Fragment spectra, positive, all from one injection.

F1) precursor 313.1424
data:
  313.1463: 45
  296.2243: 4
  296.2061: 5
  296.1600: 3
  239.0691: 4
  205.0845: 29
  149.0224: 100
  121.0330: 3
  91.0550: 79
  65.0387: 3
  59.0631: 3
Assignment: [M+H]+ of C19H20O4; probably Benzyl butyl phthalate, CCCCOC(=O)c1ccccc1C(=O)OCc1ccccc1 or a near isomer. Likely class: Benzene and substituted derivatives. Estimated probability 0.81. Retention time: 467 s.
Possible structures for C19H20O4 [M+H]+ (probability): Benzyl butyl phthalate, CCCCOC(=O)c1ccccc1C(=O)OCc1ccccc1, p=0.45; not listed, p=0.55

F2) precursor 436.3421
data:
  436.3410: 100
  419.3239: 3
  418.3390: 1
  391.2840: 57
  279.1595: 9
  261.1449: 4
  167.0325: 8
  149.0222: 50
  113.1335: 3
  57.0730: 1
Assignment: Tentative composition C26H46NO4+. This spectrum alone may not be enough to confirm it. Estimated probability 0.66. Retention time: 224 s.

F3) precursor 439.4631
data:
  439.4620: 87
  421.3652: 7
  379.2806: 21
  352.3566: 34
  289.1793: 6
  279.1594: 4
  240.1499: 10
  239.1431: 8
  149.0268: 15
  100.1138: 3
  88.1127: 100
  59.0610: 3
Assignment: Tentative composition C28H59N2O+. Estimated probability 0.77. Retention time: 310 s.

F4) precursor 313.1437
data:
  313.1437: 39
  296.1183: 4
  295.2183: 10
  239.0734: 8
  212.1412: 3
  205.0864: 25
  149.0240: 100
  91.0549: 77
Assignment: [M+H]+ of C19H20O4; probably Benzyl butyl phthalate, CCCCOC(=O)c1ccccc1C(=O)OCc1ccccc1 or a near isomer. Likely class: Benzene and substituted derivatives. Estimated probability 0.81. Retention time: 55 s.
Possible structures for C19H20O4 [M+H]+ (probability): Benzyl butyl phthalate, CCCCOC(=O)c1ccccc1C(=O)OCc1ccccc1, p=0.45; not listed, p=0.55

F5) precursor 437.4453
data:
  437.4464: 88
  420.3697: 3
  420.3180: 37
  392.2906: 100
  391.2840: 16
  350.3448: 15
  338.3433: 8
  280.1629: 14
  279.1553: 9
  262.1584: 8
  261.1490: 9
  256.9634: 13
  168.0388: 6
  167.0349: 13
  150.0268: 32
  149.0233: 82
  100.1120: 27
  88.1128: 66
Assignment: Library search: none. No confident formula. Fragments with one fitting formula: 100.1120 C6H14N+, 88.1128 C5H14N+. Retention time: 283 s.

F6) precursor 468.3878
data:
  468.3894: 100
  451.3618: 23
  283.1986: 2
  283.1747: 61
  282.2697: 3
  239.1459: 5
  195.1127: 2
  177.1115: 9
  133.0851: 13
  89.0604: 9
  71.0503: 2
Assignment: Tentatively Hexaethylene glycol monododecyl ether, CCCCCCCCCCCCOCCOCCOCCOCCOCCOCCO or a related isomer (C24H50O7, [M+NH4]+). Likely class: Organooxygen compounds. Estimated probability 0.51. Retention time: 456 s.
Possible structures for C24H50O7 [M+NH4]+ (probability): Hexaethylene glycol monododecyl ether, CCCCCCCCCCCCOCCOCCOCCOCCOCCOCCO, p=0.27; CCCCCCCCCCC(C)OCCOCCOCCOCCOCCOCCO (in silico), p=0.04; CCCCCCCC(CCCC)OCCOCCOCCOCCOCCOCCO, p=0.03; not listed, p=0.66

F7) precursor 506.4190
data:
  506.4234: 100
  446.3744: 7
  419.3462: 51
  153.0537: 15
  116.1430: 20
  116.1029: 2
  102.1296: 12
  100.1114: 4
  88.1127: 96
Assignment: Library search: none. No confident formula. Fragments with one fitting formula: 116.1430 C7H18N+, 88.1127 C5H14N+. Retention time: 308 s.

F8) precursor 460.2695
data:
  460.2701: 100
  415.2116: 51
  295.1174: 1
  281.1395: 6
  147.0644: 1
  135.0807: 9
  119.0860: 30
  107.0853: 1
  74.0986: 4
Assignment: Tentative composition C26H38NO6+. Estimated probability 0.59. Retention time: 33 s.

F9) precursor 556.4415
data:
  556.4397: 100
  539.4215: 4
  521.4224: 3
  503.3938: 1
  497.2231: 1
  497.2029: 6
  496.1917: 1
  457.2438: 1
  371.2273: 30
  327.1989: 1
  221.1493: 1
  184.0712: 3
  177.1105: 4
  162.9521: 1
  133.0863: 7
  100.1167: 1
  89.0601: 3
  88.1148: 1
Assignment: Ion C28H62NO9+, likely [M+NH4]+ of C28H58O9; structure open. A better scan would help confirm this. Estimated probability 0.82. Retention time: 59 s.
Possible structures for C28H58O9 [M+NH4]+ (probability): Octaethylene glycol monododecyl ether, CCCCCCCCCCCCOCCOCCOCCOCCOCCOCCOCCOCCO, p=0.38; not listed, p=0.62

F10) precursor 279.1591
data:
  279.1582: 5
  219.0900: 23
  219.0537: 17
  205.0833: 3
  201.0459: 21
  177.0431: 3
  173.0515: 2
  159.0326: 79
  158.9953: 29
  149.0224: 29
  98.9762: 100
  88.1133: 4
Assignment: Likely calcium adduct ion: CaC10H27N2O4+. Estimated probability 0.73. Retention time: 203 s.

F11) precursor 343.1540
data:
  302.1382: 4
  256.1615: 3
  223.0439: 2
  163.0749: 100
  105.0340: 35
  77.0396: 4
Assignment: [M+H]+ of C20H22O5; best candidate, uncertain: Di(propylene glycol) dibenzoate, CC(COCC(C)OC(=O)c1ccccc1)OC(=O)c1ccccc1. Likely class: Benzene and substituted derivatives. Estimated probability 0.69. Retention time: 61 s.
Possible structures for C20H22O5 [M+H]+ (probability): Di(propylene glycol) dibenzoate, CC(COCC(C)OC(=O)c1ccccc1)OC(=O)c1ccccc1, p=0.69; 2-(2-benzoyloxypropoxy)propyl benzoate, CC(COC(=O)c1ccccc1)OCC(C)OC(=O)c1ccccc1, p=0.09; 3-(3-benzoyloxypropoxy)propyl benzoate, O=C(OCCCOCCCOC(=O)c1ccccc1)c1ccccc1, p=0.08; 2-(1-benzoyloxypropan-2-yloxy)propyl benzoate, CC(COC(=O)c1ccccc1)OC(C)COC(=O)c1ccccc1, p=0.08; not listed, p=0.06

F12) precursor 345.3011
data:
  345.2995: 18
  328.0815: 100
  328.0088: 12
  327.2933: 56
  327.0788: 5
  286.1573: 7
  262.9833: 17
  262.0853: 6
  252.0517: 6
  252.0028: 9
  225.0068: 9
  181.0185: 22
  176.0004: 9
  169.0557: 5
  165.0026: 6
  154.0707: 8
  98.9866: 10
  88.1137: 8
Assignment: Composition C20H41O4+; not identified further. Much of the strong signal is not assigned to this ion. Retention time: 195 s.

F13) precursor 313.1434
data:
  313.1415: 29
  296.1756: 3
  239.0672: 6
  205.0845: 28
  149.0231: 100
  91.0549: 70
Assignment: [M+H]+ of C19H20O4; probably Benzyl butyl phthalate, CCCCOC(=O)c1ccccc1C(=O)OCc1ccccc1 or a near isomer. Likely class: Benzene and substituted derivatives. Estimated probability 0.81. Retention time: 175 s.
Possible structures for C19H20O4 [M+H]+ (probability): Benzyl butyl phthalate, CCCCOC(=O)c1ccccc1C(=O)OCc1ccccc1, p=0.45; not listed, p=0.55

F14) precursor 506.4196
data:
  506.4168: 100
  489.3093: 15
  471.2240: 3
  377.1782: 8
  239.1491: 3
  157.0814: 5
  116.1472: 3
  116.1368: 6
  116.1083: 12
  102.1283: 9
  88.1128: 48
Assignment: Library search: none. No confident formula. Fragments with one fitting formula: 116.1083 C6H14NO+, 102.1283 C6H16N+, 88.1128 C5H14N+. Retention time: 277 s.

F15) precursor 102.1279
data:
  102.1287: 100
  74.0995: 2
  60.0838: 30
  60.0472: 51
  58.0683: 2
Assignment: Tentative composition C6H16N+. Retention time: 50 s.

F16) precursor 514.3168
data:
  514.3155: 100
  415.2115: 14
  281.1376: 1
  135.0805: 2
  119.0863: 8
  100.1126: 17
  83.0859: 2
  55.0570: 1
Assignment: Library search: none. Candidate ion formulas, none certain: C30H44NO6+, score 0.52. Fragments with one fitting formula: 119.0863 C9H11+, 100.1126 C6H14N+, 83.0859 C6H11+. Retention time: 33 s.

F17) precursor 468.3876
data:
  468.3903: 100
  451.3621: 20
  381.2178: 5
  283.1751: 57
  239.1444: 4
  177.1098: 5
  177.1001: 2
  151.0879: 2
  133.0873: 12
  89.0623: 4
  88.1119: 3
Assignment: Tentatively Hexaethylene glycol monododecyl ether, CCCCCCCCCCCCOCCOCCOCCOCCOCCOCCO or a related isomer (C24H50O7, [M+NH4]+). Likely class: Organooxygen compounds. Estimated probability 0.51. Retention time: 467 s.
Possible structures for C24H50O7 [M+NH4]+ (probability): Hexaethylene glycol monododecyl ether, CCCCCCCCCCCCOCCOCCOCCOCCOCCOCCO, p=0.27; CCCCCCCCCCC(C)OCCOCCOCCOCCOCCOCCO (in silico), p=0.04; CCCCCCCC(CCCC)OCCOCCOCCOCCOCCOCCO, p=0.03; not listed, p=0.66

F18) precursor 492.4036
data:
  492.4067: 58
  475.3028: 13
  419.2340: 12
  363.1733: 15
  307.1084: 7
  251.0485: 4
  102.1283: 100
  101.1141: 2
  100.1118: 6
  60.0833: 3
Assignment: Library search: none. Candidate ion formulas, none certain: C30H54NO4+, score 0.38. Fragments with one fitting formula: 102.1283 C6H16N+, 100.1118 C6H14N+. Retention time: 453 s.

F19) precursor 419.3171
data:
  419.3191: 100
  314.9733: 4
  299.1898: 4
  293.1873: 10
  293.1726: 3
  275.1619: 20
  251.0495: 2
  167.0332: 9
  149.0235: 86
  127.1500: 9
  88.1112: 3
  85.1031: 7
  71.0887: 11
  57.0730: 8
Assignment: Composition C26H43O4+; not identified further. A better scan would help confirm this. Estimated probability 0.93. Retention time: 277 s.
Possible structures for C26H42O4 [M+H]+ (probability): Diisononyl phthalate, CC(C)CCCCCCOC(=O)c1ccccc1C(=O)OCCCCCCC(C)C, p=0.14; 2-(15-methylheptadecoxycarbonyl)benzoic acid, CCC(C)CCCCCCCCCCCCCCOC(=O)c1ccccc1C(=O)O, p=0.11; bis(4,6-dimethylheptyl) benzene-1,2-dicarboxylate, CC(C)CC(C)CCCOC(=O)c1ccccc1C(=O)OCCCC(C)CC(C)C, p=0.09; 2-(16-methylheptadecoxycarbonyl)benzoic acid, CC(C)CCCCCCCCCCCCCCCOC(=O)c1ccccc1C(=O)O, p=0.08; Octyl decyl phthalate, CCCCCCCCCCOC(=O)c1ccccc1C(=O)OCCCCCCCC, p=0.03; not listed, p=0.55

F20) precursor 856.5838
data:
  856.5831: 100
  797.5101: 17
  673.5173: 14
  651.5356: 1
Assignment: Ion C48H84NNaO8P+, likely [M+Na]+ of C48H84NO8P; structure open. Likely class: Glycerophospholipids. Estimated probability 0.88. Retention time: 404 s.

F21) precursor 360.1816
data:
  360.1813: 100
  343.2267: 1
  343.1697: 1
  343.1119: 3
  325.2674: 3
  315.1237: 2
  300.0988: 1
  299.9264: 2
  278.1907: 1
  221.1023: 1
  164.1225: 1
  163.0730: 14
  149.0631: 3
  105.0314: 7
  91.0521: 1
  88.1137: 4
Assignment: Tentative composition C20H26NO5+. Retention time: 40 s.

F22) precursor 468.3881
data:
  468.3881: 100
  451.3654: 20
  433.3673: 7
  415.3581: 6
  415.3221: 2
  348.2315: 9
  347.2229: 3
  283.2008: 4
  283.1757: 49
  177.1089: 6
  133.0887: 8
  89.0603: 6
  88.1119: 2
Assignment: Tentatively Hexaethylene glycol monododecyl ether, CCCCCCCCCCCCOCCOCCOCCOCCOCCOCCO or a related isomer (C24H50O7, [M+NH4]+). Likely class: Organooxygen compounds. Estimated probability 0.51. Retention time: 160 s.
Possible structures for C24H50O7 [M+NH4]+ (probability): Hexaethylene glycol monododecyl ether, CCCCCCCCCCCCOCCOCCOCCOCCOCCOCCO, p=0.26; CCCCCCCCCCC(C)OCCOCCOCCOCCOCCOCCO (in silico), p=0.04; CCCCCCCC(CCCC)OCCOCCOCCOCCOCCOCCO, p=0.03; not listed, p=0.67

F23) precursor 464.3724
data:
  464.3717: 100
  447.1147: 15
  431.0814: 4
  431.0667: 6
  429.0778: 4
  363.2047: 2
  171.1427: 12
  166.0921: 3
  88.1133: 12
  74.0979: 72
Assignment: Tentative composition C28H50NO4+. A better scan would help confirm this. Retention time: 471 s.

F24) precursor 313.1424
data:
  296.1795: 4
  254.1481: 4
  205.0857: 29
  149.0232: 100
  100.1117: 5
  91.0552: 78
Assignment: [M+H]+ of C19H20O4; probably Benzyl butyl phthalate, CCCCOC(=O)c1ccccc1C(=O)OCc1ccccc1 or a near isomer. Likely class: Benzene and substituted derivatives. Estimated probability 0.81. Retention time: 185 s.
Possible structures for C19H20O4 [M+H]+ (probability): Benzyl butyl phthalate, CCCCOC(=O)c1ccccc1C(=O)OCc1ccccc1, p=0.45; not listed, p=0.55

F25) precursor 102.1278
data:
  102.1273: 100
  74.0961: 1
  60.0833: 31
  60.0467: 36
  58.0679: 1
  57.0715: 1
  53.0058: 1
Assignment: Tentative composition C6H16N+. Retention time: 159 s.

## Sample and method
Sample origin: Rattus norvegicus
Method: RP LC-QTOF
Material: plasma
Dataset: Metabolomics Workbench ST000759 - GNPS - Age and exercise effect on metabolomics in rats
